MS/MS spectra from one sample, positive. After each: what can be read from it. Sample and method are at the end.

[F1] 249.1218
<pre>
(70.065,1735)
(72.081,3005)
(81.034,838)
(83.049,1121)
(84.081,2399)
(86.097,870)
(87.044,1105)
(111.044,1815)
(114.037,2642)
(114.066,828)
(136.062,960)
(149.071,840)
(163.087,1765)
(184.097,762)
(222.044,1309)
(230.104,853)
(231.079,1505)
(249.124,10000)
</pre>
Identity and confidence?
Low-mass fragments fit 87.044 C4H7O2+, 86.097 C5H12N+, 84.081 C5H10N+, 72.081 C4H10N+, 70.065 C4H8N+. Commonly read as 86.097 (leucine or isoleucine immonium), 84.081 (lysine or pipecolate immonium), 70.065 (proline immonium), though other structures fit. RT = 33 s

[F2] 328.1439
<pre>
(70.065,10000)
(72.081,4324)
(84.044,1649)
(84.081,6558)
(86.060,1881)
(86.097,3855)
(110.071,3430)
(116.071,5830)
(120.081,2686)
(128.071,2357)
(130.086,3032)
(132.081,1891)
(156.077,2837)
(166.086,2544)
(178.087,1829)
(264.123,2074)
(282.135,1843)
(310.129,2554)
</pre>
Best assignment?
Low-mass fragments fit 132.081 C9H10N+, 120.081 C8H10N+, 116.071 C5H10NO2+, 86.097 C5H12N+, 86.060 C4H8NO+, 84.081 C5H10N+, 84.044 C4H6NO+, 72.081 C4H10N+, 70.065 C4H8N+. Commonly read as 120.081 (phenylalanine immonium), 86.097 (leucine or isoleucine immonium), 84.081 (lysine or pipecolate immonium), though other structures fit. RT = 33 s

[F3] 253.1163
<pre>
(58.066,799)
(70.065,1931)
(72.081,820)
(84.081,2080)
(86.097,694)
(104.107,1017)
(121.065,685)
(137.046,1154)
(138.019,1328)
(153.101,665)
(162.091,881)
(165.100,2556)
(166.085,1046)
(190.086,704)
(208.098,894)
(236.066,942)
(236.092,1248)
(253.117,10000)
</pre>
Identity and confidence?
Tentatively N,N'-Diacetyl-lysine, CC(=O)NCCCCC(NC(C)=O)C(=O)O (C10H18N2O4, [M+Na]+). RT = 34 s.
Peak formulas, by exact mass: m/z 58.066 C3H8N+; m/z 70.065 C4H8N+; m/z 72.081 C4H10N+; m/z 84.081 C5H10N+; m/z 86.097 C5H12N+; m/z 104.107 C5H14NO+; m/z 121.065 C8H9O+; m/z 137.046 C7H7NO2+•; m/z 138.019 C6H4NO3+; m/z 153.101 C8H13N2O+; m/z 162.091 C10H12NO+; m/z 165.100 C7H14N2NaO+; m/z 166.085 C7H13NNaO2+; m/z 253.117 C10H18N2NaO4+ precursor
Possible structures for C10H18N2O4 [M+Na]+ (probability): N,N'-Diacetyl-lysine, CC(=O)NCCCCC(NC(C)=O)C(=O)O: 62%; not listed: 38%

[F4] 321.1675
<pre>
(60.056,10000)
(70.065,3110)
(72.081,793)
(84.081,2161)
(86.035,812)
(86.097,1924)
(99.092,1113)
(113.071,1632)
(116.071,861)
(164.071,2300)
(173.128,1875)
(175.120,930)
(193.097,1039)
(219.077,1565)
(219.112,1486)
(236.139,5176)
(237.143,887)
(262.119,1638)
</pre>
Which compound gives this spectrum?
Tentative composition C13H25N2O7+. This scan alone may not settle the call. RT = 33 s.
Peak formulas, by exact mass: m/z 70.065 C4H8N+; m/z 72.081 C4H10N+; m/z 84.081 C5H10N+; m/z 86.097 C5H12N+; m/z 99.092 C5H11N2+; m/z 113.071 C5H9N2O+; m/z 116.071 C5H10NO2+; m/z 164.071 C9H10NO2+; m/z 173.128 C8H17N2O2+; m/z 193.097 C10H13N2O2+; m/z 219.077 C11H11N2O3+; m/z 219.112 C12H15N2O2+

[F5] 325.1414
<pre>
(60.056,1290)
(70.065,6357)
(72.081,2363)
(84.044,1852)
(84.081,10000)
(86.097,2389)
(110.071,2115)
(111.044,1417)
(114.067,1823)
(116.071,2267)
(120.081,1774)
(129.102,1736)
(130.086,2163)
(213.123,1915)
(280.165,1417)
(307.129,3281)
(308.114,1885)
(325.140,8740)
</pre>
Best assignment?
Tentative composition C15H21N2O6+. This scan alone may not settle the call. RT = 34 s.
Peak formulas, by exact mass: m/z 70.065 C4H8N+; m/z 72.081 C4H10N+; m/z 84.044 C4H6NO+; m/z 84.081 C5H10N+; m/z 86.097 C5H12N+; m/z 111.044 C6H7O2+; m/z 116.071 C5H10NO2+; m/z 120.081 C8H10N+; m/z 129.102 C6H13N2O+; m/z 130.086 C6H12NO2+; m/z 213.123 C10H17N2O3+; m/z 307.129 C15H19N2O5+; m/z 308.114 C15H18NO6+; m/z 325.140 C15H21N2O6+ precursor

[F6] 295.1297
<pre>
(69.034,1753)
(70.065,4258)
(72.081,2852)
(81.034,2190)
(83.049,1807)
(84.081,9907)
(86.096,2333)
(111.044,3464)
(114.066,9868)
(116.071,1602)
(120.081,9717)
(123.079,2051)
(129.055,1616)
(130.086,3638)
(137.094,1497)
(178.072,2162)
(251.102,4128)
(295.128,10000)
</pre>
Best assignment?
Tentative composition C14H19N2O5+. RT = 34 s.
Peak formulas, by exact mass: m/z 69.034 C4H5O+; m/z 70.065 C4H8N+; m/z 72.081 C4H10N+; m/z 81.034 C5H5O+; m/z 83.049 C5H7O+; m/z 84.081 C5H10N+; m/z 86.096 C5H12N+; m/z 111.044 C6H7O2+; m/z 120.081 C8H10N+; m/z 129.055 C6H9O3+; m/z 130.086 C6H12NO2+; m/z 251.102 C12H15N2O4+; m/z 295.128 C14H19N2O5+ precursor

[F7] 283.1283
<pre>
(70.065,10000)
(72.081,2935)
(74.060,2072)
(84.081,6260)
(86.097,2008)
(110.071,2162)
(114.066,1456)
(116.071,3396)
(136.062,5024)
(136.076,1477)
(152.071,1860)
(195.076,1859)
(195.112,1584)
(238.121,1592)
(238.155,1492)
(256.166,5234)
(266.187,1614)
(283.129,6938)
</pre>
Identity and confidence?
Ion C13H19N2O5+, likely [M+H]+ of C13H18N2O5; structure open. Class: Carboxylic acids and derivatives. RT = 32 s.
Peak formulas, by exact mass: m/z 70.065 C4H8N+; m/z 72.081 C4H10N+; m/z 74.060 C3H8NO+; m/z 84.081 C5H10N+; m/z 86.097 C5H12N+; m/z 116.071 C5H10NO2+; m/z 136.076 C8H10NO+; m/z 152.071 C8H10NO2+; m/z 195.076 C9H11N2O3+; m/z 195.112 C10H15N2O2+; m/z 283.129 C13H19N2O5+ precursor
Possible structures for C13H18N2O5 [M+H]+ (probability): Thr-Tyr, CC(O)C(N)C(=O)NC(Cc1ccc(O)cc1)C(=O)O: 36%; not listed: 64%

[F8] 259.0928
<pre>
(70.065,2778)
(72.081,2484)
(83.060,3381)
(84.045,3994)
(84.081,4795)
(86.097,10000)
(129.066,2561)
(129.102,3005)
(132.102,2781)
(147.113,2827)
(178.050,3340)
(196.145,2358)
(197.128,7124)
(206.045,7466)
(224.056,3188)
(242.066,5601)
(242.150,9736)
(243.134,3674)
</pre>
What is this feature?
Tentative composition C10H15N2O6+. RT = 33 s.
Peak formulas, by exact mass: m/z 70.065 C4H8N+; m/z 72.081 C4H10N+; m/z 83.060 C4H7N2+; m/z 84.045 C4H6NO+; m/z 84.081 C5H10N+; m/z 86.097 C5H12N+; m/z 129.066 C5H9N2O2+; m/z 129.102 C6H13N2O+; m/z 178.050 C9H8NO3+; m/z 206.045 C10H8NO4+; m/z 224.056 C10H10NO5+; m/z 242.066 C10H12NO6+

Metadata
Species: Mus musculus
MS platform: Q Exactive
Preparation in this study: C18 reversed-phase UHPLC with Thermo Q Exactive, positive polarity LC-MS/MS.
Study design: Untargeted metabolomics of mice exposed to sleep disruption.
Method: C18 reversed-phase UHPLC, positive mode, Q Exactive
Strain: C57BL/6N
Treatment: sleep disruption (group not specified)
Data set: ONR MouseStudy
Keywords: Sleep disruption
